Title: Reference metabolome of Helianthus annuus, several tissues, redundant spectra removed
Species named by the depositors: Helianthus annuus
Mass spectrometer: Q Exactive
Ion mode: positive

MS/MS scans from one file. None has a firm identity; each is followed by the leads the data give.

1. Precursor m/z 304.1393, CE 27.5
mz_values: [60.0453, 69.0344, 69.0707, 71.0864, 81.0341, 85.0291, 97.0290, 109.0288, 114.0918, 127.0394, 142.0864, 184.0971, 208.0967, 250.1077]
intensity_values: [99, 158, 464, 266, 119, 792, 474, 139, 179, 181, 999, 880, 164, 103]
ion: ["C2H6NO+", "C4H5O+", "C5H9+", "C5H11+", "C5H5O+", "C4H5O2+", "C5H5O2+", "C6H5O2+ (C7H17NO5 lost)", "C6H12NO+ (C7H10O6 lost)", "C6H7O3+ (C7H15NO4 lost)", "C7H12NO2+ (C6H10O5 lost)", "C9H14NO3+ (C4H8O4 lost)", "C11H14NO3+ (C2H8O4 lost)", "C13H16NO4+ (3 H2O lost)"]
Call: Ion C13H22NO7+, likely [M+H]+ of C13H21NO7; structure open. Estimated probability 0.81.

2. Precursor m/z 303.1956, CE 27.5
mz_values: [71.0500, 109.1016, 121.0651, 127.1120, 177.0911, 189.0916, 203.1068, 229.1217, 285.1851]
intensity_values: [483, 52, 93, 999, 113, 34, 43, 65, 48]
ion: ["C4H7O+", "C8H13+ (C11H14O3 lost)", "C8H9O+ (C11H18O2 lost)", "C8H15O+ (C11H12O2 lost)", "C11H13O2+ (C8H14O lost)", null, "C13H15O2+ (C6H12O lost)", null, "C19H25O2+ (H2O lost)"]
Call: Ion C19H27O3+, likely [M+H]+ of C19H26O3; structure open. Estimated probability 0.76.

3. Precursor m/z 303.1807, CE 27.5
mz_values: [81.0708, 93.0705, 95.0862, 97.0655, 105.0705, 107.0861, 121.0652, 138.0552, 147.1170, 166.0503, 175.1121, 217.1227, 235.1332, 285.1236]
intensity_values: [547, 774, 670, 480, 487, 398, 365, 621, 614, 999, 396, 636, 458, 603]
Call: Fragments with one fitting formula: 138.0552 C7H8NO2+, 107.0861 C8H11+, 97.0655 C6H9O+, 95.0862 C7H11+, 93.0705 C7H9+.

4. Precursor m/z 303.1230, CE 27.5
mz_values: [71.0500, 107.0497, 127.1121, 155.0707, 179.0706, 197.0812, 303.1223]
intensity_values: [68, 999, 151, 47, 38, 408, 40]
ion: ["C4H7O+", "C7H7O+ (C10H12O4 lost)", null, "C8H11O3+ (C9H8O2 lost)", null, "C10H13O4+ (C7H6O lost)", "C17H19O5+ precursor"]
Call: [M+H]+ of C17H18O5; a weak lead is 4,2',6'-Trihydroxy-4'-methoxy-3'-methyldihydrochalcone, COc1cc(O)c(C(=O)CCc2ccc(O)cc2)c(O)c1C or something close to it. Class: Linear 1,3-diarylpropanoids. Estimated probability 0.50.

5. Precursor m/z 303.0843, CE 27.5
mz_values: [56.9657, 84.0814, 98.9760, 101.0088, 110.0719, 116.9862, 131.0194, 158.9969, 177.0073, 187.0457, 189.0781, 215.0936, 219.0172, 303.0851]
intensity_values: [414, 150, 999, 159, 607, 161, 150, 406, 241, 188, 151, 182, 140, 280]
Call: Fragments with one fitting formula: 110.0719 C5H8N3+, 84.0814 C5H10N+.

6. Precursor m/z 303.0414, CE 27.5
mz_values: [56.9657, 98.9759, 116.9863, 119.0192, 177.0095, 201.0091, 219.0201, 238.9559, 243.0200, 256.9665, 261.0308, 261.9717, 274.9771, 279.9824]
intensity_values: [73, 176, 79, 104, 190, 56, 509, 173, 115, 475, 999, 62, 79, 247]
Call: Losses from the precursor: C2H2O to 261.0308, C2H4O2 to 243.0200.

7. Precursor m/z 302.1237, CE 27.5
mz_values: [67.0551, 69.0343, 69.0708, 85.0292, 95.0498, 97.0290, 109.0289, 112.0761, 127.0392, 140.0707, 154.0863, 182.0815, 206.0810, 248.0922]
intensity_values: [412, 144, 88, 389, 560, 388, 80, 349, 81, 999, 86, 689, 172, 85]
ion: ["C5H7+", "C4H5O+", "C5H9+", "C4H5O2+", "C6H7O+", "C5H5O2+", "C6H5O2+ (C7H15NO5 lost)", "C6H10NO+ (C7H10O6 lost)", "C6H7O3+ (C7H13NO4 lost)", "C7H10NO2+ (C6H10O5 lost)", "C8H12NO2+ (C5H8O5 lost)", "C9H12NO3+ (C4H8O4 lost)", "C11H12NO3+ (C2H8O4 lost)", "C13H14NO4+ (3 H2O lost)"]
Call: Ion C13H20NO7+, likely [M+H]+ of C13H19NO7; structure open. Estimated probability 0.86.
Ranked candidates for C13H19NO7 [M+H]+: 39% CCC1=C(C)C(=O)N(C2OC(CO)C(O)C(O)C2O)C1=O; 61% other

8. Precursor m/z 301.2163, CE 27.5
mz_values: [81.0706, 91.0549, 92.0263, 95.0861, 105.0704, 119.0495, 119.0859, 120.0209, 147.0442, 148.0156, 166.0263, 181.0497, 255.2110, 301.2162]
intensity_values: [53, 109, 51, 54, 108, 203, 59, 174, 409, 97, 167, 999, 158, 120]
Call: Ion formula C20H29O2+; adduct and structure open.

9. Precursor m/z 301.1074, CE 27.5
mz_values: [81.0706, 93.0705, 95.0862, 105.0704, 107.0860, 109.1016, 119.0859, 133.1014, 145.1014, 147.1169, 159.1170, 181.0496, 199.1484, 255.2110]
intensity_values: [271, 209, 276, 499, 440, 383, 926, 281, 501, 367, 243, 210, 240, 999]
ion: ["C6H9+", "C7H9+", "C7H11+", "C8H9+ (C9H8O5 lost)", "C8H11+ (C9H6O5 lost)", null, "C9H11+ (C8H6O5 lost)", "C10H13+ (C7H4O5 lost)", "C11H13+ (C6H4O5 lost)", null, null, "C9H9O4+ (C8H8O lost)", null, null]
Call: Tentative composition C17H17O5+. The call may need more than this one scan. Estimated probability 0.59.

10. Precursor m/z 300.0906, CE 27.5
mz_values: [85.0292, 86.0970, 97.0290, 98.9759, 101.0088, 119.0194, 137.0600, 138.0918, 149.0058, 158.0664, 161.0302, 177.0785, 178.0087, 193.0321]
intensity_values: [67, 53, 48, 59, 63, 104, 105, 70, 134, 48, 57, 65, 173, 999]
ion: ["C4H5O2+", "C5H12N+", "C5H5O2+", "H3O4S+", null, null, "C8H9O2+ (C5H9NO3S lost)", "C8H12NO+ (C5H6O4S lost)", "C8H5OS+ (C5H13NO4 lost)", null, null, null, "C9H6O2S+•", "C10H9O2S+ (C3H9NO3 lost)"]
Call: Tentative composition C13H18NO5S+. Estimated probability 0.76.

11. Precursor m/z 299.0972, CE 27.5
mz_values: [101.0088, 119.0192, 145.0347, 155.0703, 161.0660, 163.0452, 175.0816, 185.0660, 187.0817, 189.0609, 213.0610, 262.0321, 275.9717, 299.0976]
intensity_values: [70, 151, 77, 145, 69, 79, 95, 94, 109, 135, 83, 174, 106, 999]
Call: No confident match or formula.

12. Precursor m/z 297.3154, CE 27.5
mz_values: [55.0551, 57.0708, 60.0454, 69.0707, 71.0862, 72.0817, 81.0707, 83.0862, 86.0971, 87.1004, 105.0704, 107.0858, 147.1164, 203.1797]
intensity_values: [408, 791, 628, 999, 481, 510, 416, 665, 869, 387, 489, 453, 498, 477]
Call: Fragments with one fitting formula: 86.0971 C5H12N+, 83.0862 C6H11+, 71.0862 C5H11+.

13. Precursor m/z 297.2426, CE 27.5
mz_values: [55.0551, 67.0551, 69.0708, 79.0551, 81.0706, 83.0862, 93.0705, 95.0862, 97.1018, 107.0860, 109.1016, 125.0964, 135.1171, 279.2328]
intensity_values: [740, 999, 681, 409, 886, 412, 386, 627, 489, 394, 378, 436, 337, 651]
ion: ["C4H7+", "C5H7+", "C5H9+", "C6H7+", "C6H9+", "C6H11+", "C7H9+", "C7H11+", "C7H13+", "C8H11+ (C10H22O3 lost)", "C8H13+ (C10H20O3 lost)", "C8H13O+ (C10H20O2 lost)", "C10H15+ (C8H18O3 lost)", "C18H31O2+ (H2O lost)"]
Call: Tentatively the lipid FA 18:1;O2 (C18H34O4, [M+H-H2O]+). Estimated probability 0.54.

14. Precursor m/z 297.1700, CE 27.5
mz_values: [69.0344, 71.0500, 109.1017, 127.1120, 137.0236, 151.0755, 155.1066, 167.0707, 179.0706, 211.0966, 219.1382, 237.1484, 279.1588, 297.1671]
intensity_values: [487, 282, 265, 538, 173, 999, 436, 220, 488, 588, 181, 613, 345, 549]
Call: Losses from the precursor: C2H4O2 to 237.1484. Fragments with one fitting formula: 127.1120 C8H15O+, 109.1017 C8H13+.

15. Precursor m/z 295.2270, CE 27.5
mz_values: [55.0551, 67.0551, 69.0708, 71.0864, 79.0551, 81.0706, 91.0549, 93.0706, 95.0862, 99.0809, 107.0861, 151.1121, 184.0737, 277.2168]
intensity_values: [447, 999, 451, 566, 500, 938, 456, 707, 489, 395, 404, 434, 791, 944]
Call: Losses from the precursor: H2O to 277.2168. Fragments with one fitting formula: 151.1121 C10H15O+, 107.0861 C8H11+, 99.0809 C6H11O+, 95.0862 C7H11+, 93.0706 C7H9+, 91.0549 C7H7+, 81.0706 C6H9+.
